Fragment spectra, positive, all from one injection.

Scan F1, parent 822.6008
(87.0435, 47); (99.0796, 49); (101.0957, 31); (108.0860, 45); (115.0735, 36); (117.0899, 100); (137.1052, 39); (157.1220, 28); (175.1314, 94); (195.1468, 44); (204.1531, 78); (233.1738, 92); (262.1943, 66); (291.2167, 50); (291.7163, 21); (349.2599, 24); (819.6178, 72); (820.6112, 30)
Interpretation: Best ion formula, uncertain: C47H85NO8P+. A better scan would help confirm this. RT = 8.6 min

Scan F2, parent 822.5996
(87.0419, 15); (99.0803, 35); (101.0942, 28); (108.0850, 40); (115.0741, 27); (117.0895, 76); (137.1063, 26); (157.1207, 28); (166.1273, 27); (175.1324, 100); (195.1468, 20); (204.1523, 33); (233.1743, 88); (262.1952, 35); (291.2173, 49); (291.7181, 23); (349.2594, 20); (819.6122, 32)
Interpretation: Best ion formula, uncertain: C47H85NO8P+. A better scan would help confirm this. RT = 8.6 min

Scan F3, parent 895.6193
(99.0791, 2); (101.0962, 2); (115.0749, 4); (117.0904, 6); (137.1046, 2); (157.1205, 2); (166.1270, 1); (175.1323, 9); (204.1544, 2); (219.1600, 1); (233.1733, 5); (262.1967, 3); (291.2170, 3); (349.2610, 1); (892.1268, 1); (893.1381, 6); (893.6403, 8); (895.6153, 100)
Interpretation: Fragments with one fitting formula: 101.0962 C6H13O+. RT = 8.7 min

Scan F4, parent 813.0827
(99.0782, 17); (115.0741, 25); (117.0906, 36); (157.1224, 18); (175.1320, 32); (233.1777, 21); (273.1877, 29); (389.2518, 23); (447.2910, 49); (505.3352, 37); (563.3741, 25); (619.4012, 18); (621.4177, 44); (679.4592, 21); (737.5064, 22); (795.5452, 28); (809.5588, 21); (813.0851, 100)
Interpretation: Fragments with one fitting formula: 157.1224 C9H17O2+, 117.0906 C6H13O2+. RT = 8.5 min

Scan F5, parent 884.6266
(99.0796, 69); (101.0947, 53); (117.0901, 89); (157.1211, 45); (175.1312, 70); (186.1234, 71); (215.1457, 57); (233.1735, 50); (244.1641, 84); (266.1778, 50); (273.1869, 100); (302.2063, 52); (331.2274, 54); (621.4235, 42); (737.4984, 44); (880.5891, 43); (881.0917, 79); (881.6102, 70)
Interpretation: Unknown. RT = 8.7 min

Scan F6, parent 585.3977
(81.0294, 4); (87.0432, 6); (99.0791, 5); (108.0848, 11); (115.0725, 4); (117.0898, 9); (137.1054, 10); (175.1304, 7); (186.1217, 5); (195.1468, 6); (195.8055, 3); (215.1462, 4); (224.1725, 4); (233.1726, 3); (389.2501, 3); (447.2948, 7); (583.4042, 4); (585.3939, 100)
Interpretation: Fragments with one fitting formula: 87.0432 C4H7O2+. RT = 8.6 min

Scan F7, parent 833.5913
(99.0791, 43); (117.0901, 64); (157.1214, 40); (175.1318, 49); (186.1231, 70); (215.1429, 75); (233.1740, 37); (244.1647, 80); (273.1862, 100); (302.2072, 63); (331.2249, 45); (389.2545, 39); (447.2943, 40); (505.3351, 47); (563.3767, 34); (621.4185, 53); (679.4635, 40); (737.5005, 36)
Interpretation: Unknown. RT = 8.6 min

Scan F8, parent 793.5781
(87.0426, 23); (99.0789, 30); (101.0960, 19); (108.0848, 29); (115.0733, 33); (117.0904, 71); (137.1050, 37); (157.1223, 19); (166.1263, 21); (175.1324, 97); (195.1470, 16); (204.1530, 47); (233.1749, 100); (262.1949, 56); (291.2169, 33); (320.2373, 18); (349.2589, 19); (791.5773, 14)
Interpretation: Fragments with one fitting formula: 157.1223 C9H17O2+, 101.0960 C6H13O+. RT = 8.5 min

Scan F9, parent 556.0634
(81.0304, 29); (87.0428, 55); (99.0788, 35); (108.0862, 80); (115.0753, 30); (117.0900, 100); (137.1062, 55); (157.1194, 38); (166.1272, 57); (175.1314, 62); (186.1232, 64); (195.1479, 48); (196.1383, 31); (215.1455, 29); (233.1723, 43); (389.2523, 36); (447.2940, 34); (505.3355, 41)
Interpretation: Fragments with one fitting formula: 115.0753 C6H11O2+. RT = 8.7 min

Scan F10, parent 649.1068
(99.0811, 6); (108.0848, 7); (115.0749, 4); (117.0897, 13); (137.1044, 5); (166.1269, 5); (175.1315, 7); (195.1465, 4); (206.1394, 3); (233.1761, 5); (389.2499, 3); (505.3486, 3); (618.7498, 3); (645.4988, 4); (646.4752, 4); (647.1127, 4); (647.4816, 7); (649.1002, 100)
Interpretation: No annotation. RT = 8.6 min

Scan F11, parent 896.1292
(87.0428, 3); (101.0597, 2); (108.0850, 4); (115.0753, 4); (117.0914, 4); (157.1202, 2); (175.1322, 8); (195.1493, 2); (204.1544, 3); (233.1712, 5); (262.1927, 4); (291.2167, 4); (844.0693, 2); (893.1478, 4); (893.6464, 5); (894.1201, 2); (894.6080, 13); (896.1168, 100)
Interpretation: Fragments with one fitting formula: 117.0914 C6H13O2+, 115.0753 C6H11O2+, 101.0597 C5H9O2+. RT = 8.7 min

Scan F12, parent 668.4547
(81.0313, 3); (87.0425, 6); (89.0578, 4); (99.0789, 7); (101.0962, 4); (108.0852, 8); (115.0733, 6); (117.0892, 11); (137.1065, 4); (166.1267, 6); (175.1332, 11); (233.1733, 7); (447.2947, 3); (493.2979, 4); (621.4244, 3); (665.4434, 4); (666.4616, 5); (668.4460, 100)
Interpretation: Fragments with one fitting formula: 137.1065 C8H13N2+, 101.0962 C6H13O+. RT = 8.7 min

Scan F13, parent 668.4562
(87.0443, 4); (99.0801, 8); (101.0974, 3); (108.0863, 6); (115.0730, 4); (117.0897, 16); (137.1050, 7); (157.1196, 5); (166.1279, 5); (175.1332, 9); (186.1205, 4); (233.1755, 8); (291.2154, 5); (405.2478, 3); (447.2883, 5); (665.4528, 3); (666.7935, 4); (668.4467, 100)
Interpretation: Fragments with one fitting formula: 99.0801 C6H11O+, 87.0443 C4H7O2+. RT = 8.7 min

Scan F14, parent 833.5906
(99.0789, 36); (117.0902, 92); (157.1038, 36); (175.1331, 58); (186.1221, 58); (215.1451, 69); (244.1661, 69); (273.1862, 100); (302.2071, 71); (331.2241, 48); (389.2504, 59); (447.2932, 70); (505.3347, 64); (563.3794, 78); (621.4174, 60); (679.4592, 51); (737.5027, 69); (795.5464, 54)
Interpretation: Unassigned. RT = 8.6 min

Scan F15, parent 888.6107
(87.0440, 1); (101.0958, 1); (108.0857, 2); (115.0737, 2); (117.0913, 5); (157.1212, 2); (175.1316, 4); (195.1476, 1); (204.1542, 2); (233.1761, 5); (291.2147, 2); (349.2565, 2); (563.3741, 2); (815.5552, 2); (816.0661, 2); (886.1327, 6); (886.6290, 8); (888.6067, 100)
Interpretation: Fragments with one fitting formula: 117.0913 C6H13O2+, 101.0958 C6H13O+, 87.0440 C4H7O2+. RT = 8.5 min

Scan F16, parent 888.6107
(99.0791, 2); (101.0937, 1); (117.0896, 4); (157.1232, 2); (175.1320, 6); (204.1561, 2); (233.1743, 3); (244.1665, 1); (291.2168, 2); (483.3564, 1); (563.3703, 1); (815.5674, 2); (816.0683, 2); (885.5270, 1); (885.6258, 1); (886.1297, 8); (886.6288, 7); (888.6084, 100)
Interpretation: Unknown. RT = 8.5 min

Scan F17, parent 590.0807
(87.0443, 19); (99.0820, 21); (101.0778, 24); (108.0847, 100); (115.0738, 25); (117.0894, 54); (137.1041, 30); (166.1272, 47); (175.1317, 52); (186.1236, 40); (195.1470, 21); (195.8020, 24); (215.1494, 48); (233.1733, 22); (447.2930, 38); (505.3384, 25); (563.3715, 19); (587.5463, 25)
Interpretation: Fragments with one fitting formula: 87.0443 C4H7O2+. RT = 8.8 min

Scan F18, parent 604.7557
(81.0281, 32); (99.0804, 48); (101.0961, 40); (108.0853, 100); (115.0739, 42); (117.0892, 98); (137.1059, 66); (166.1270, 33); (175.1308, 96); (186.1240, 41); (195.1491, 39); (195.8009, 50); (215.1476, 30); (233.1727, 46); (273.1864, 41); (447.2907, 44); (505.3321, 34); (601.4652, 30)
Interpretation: Fragments with one fitting formula: 101.0961 C6H13O+, 99.0804 C6H11O+. RT = 8.7 min

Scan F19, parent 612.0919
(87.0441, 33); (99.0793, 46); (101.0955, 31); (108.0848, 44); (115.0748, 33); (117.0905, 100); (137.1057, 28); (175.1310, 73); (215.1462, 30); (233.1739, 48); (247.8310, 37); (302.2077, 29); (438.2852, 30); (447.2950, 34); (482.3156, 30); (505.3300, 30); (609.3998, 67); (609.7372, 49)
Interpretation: Fragments with one fitting formula: 87.0441 C4H7O2+. RT = 8.7 min

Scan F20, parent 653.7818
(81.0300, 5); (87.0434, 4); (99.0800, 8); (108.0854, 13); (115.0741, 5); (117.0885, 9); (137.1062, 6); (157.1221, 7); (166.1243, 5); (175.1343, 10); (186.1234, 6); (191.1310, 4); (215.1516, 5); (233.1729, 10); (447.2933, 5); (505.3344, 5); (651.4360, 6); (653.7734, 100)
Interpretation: Fragments with one fitting formula: 157.1221 C9H17O2+, 87.0434 C4H7O2+. RT = 8.8 min

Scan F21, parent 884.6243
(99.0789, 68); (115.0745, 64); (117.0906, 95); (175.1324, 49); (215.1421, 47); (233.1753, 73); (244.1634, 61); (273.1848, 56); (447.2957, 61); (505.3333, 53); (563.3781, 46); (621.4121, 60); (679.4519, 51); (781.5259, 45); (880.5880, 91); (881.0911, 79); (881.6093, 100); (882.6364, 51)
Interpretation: Unknown. RT = 8.7 min

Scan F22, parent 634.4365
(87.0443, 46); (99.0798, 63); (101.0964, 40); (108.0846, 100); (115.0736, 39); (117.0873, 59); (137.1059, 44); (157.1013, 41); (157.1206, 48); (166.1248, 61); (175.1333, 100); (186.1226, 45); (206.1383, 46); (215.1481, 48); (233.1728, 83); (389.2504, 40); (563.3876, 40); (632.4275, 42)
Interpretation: Fragments with one fitting formula: 157.1013 C12H13+, 101.0964 C6H13O+, 87.0443 C4H7O2+. RT = 8.6 min

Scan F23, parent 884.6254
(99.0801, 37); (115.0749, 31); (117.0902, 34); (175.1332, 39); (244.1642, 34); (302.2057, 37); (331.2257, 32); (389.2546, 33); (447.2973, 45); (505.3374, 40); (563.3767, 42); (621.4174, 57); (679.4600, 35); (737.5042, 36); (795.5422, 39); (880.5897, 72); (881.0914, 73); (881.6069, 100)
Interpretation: Fragments with one fitting formula: 99.0801 C6H11O+. RT = 8.7 min

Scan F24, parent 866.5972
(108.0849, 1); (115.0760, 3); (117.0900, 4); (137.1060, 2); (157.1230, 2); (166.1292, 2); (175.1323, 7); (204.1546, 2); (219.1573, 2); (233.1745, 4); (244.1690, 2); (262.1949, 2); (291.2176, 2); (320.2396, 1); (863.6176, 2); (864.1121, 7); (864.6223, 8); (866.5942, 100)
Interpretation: Not annotated. RT = 8.5 min

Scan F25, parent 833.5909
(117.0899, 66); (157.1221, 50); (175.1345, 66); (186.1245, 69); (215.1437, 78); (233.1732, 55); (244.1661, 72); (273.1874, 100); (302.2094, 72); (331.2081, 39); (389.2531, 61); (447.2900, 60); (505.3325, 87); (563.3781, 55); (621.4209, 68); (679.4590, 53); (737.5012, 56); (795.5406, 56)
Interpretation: Fragments with one fitting formula: 157.1221 C9H17O2+. RT = 8.6 min
